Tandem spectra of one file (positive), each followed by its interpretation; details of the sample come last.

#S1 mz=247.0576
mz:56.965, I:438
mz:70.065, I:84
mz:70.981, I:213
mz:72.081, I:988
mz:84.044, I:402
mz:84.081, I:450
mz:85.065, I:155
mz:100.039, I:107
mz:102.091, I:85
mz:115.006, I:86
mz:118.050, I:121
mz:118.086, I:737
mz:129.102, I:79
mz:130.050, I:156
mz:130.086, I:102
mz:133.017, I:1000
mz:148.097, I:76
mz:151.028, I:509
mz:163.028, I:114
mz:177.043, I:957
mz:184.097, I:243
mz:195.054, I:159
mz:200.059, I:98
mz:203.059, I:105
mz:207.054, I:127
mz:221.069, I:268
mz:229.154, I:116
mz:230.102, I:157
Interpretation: Fragments with one fitting formula: 118.086 C5H12NO2+, 84.081 C5H10N+, 72.081 C4H10N+. Commonly read as 84.081 (lysine or pipecolate immonium), though other structures fit. Formula: undetermined. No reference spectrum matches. Elutes at 27 s.

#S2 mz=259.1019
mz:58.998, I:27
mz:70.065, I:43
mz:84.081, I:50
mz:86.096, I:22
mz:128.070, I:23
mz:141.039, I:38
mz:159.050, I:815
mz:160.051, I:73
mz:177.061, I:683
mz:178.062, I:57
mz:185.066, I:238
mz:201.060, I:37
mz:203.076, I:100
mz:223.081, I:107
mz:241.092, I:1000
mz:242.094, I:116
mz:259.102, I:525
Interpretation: Losses from the precursor: H2O to 241.092, 2 H2O to 223.081. Formula: undetermined. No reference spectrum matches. Elutes at 27 s.

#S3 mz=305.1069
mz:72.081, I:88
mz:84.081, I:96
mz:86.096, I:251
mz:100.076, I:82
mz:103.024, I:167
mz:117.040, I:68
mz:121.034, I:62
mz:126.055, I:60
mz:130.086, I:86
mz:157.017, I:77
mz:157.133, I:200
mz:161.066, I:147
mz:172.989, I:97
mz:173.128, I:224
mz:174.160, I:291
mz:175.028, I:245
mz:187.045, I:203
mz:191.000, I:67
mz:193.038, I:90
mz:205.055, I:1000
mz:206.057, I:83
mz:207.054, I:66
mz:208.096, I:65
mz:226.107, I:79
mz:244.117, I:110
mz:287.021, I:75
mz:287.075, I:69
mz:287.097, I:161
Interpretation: Losses from the precursor: H2O to 287.097. Fragments with one fitting formula: 86.096 C5H12N+, 84.081 C5H10N+, 72.081 C4H10N+. Commonly read as 86.096 (leucine or isoleucine immonium), though other structures fit. Formula: undetermined. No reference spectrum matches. Elutes at 26 s.

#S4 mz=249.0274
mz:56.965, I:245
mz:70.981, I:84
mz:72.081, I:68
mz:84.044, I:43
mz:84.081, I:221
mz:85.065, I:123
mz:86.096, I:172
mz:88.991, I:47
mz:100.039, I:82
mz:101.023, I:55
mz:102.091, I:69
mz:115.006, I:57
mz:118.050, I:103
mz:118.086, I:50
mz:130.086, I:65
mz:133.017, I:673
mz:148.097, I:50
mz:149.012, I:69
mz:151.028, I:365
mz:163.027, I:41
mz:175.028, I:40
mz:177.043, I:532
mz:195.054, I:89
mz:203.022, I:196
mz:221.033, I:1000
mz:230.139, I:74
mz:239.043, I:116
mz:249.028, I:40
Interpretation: Reads as calcium adduct ion (CaC7H13O7+). Elutes at 25 s.

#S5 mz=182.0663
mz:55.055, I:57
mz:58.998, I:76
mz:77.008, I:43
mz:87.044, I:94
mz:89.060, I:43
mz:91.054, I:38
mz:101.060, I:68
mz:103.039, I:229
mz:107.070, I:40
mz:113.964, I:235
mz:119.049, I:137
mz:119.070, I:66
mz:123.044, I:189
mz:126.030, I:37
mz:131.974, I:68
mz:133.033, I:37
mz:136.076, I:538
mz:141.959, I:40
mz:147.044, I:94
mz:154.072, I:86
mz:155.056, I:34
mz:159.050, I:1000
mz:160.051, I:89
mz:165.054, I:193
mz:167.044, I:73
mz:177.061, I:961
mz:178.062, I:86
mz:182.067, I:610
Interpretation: Tentative composition C6H8N5O2+. A better scan would help confirm this. Elutes at 26 s.

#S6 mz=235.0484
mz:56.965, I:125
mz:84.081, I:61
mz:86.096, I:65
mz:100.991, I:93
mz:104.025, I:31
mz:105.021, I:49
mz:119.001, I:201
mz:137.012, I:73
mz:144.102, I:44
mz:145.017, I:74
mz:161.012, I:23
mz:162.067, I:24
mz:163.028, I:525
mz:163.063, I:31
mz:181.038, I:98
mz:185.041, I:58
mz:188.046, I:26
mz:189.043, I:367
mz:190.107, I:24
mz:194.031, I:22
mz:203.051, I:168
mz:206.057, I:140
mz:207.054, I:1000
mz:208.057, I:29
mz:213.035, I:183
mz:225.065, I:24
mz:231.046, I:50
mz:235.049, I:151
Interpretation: Reads as metal adduct ion. Elutes at 24 s.

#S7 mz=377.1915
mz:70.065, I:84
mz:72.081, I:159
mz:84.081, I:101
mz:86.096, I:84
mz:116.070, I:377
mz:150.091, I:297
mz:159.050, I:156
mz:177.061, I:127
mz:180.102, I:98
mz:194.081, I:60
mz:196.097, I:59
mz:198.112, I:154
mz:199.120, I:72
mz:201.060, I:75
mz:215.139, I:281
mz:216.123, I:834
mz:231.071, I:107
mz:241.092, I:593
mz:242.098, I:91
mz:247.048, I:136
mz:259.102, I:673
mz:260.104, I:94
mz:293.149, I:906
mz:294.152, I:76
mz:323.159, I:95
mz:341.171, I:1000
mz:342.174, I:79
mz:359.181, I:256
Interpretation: Losses from the precursor: H2O to 359.181, 2 H2O to 341.171, C6H10O5 to 215.139. Likely formula C16H28N2O8 ([M+H]+, ion C16H29N2O8+). Class: Carboxylic acids and derivatives. Elutes at 27 s.
Structure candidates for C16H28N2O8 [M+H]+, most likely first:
  CC(C)C(NCC(=O)C(O)C(O)C(O)CO)C(=O)N1CCCC1C(=O)O (in silico), p=9%
  CC(C)C(NCC1(O)OC(CO)C(O)C1O)C(=O)N1CCCC1C(=O)O (in silico), p=5%
  not listed, p=86%

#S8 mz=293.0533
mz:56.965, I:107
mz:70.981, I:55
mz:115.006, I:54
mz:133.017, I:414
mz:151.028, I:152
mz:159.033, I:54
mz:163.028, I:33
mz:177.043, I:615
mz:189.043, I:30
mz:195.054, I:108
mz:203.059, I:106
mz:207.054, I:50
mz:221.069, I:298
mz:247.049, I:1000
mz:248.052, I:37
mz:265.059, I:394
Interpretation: Reads as calcium adduct ion (CaC9H17O8+). Elutes at 28 s.

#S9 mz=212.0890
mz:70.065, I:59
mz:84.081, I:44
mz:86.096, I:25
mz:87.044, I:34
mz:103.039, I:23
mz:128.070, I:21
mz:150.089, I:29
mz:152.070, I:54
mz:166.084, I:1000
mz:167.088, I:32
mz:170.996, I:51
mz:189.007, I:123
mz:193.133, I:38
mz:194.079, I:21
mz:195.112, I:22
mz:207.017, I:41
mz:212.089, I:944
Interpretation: Losses from the precursor: CH2O2 to 166.084. Main product ions: 166.084 C7H13NNaO2+, 70.065 C4H8N+. Likely formula C8H15NO4 ([M+Na]+, ion C8H15NNaO4+). Class: Carboxylic acids and derivatives. Elutes at 26 s.
Structure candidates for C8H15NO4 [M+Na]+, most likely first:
  2-[(R)-1-carboxyethylamino]pentanoic acid, CCCC(NC(C)C(=O)O)C(=O)O, p=14%
  Carboxyethylvaline, CC(C)C(NCCC(=O)O)C(=O)O, p=3%
  1-hydroxyhexanoylglycine, CCCCC(NCC(=O)O)C(=O)O, p=3%
  not listed, p=80%

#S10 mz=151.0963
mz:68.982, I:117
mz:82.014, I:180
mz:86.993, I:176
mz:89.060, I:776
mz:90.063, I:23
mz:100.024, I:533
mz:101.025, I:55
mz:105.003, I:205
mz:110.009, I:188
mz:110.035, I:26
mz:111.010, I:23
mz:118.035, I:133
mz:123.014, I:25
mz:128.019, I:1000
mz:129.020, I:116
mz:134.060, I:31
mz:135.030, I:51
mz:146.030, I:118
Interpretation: The ion is C6H15O4+. Much of the strong signal is not assigned to this ion. Elutes at 24 s.

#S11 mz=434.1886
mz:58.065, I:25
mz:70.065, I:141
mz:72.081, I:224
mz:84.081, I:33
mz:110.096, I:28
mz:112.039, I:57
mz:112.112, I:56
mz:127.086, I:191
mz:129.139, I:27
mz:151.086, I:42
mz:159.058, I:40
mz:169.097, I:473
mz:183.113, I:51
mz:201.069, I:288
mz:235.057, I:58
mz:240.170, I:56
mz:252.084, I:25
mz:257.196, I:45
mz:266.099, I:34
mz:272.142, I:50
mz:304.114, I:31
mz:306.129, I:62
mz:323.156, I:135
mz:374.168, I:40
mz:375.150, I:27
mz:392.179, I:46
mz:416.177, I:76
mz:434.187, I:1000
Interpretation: Peaks explained: 169.097 C8H13N2O2+, 127.086 C6H11N2O+, 72.081 C4H10N+. Likely formula C17H31N5O4S2 ([M+H]+, ion C17H32N5O4S2+). Class: Carboxylic acids and derivatives. Elutes at 26 s.

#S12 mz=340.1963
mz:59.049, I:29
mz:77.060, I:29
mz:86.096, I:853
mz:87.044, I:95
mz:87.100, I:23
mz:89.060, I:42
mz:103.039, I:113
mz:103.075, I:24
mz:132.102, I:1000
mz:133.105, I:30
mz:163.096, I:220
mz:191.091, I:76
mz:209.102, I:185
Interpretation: Fragment formulas: 163.096 C7H15O4+, 132.102 C6H14NO2+, 86.096 C5H12N+. Tentative composition C14H30NO8+. Elutes at 26 s.

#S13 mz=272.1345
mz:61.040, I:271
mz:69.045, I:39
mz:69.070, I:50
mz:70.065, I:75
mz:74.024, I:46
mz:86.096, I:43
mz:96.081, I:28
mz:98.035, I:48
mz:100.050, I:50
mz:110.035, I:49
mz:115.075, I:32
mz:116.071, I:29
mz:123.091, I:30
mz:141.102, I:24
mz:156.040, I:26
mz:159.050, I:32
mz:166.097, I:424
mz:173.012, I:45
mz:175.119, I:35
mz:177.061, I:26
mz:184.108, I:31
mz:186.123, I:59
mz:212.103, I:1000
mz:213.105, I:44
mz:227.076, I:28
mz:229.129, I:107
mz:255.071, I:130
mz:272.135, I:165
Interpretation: Losses from the precursor: HNCO to 229.129. Peaks explained: 212.103 C9H14N3O3+, 166.097 C8H12N3O+. Likely formula C10H17N5O4 ([M+H]+, ion C10H18N5O4+). Class: Carboxylic acids and derivatives. Elutes at 26 s.

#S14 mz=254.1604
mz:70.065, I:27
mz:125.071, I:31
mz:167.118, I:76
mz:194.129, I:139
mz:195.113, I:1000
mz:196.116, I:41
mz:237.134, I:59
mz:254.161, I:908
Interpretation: [M+H]+ of C11H19N5O2; a weak lead is Verpacamide A, NC(N)=NCCCC1NC(=O)C2CCCN2C1=O or something close to it. Class: Carboxylic acids and derivatives. Elutes at 26 s.
Structure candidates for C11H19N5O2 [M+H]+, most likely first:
  Verpacamide A, NC(N)=NCCCC1NC(=O)C2CCCN2C1=O, p=60%
  not listed, p=40%

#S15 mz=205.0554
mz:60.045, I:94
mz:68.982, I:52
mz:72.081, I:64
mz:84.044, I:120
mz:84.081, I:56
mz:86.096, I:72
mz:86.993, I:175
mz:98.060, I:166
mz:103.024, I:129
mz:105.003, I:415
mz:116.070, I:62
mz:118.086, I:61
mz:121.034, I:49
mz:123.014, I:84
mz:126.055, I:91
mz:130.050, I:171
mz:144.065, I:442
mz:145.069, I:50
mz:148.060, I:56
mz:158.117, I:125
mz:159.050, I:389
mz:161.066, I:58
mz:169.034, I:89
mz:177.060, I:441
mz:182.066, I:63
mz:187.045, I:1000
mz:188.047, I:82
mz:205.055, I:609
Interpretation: Losses from the precursor: H2O to 187.045, CO to 177.060, CH2O2 to 159.050. Formula: undetermined. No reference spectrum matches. Elutes at 25 s.

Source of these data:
Source: Homo sapiens
Mass spectrometer: Q Exactive
Study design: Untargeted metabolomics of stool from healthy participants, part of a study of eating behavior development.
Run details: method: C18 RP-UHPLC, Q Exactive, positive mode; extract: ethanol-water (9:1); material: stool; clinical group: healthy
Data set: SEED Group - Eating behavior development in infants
Tags: Metabolomics
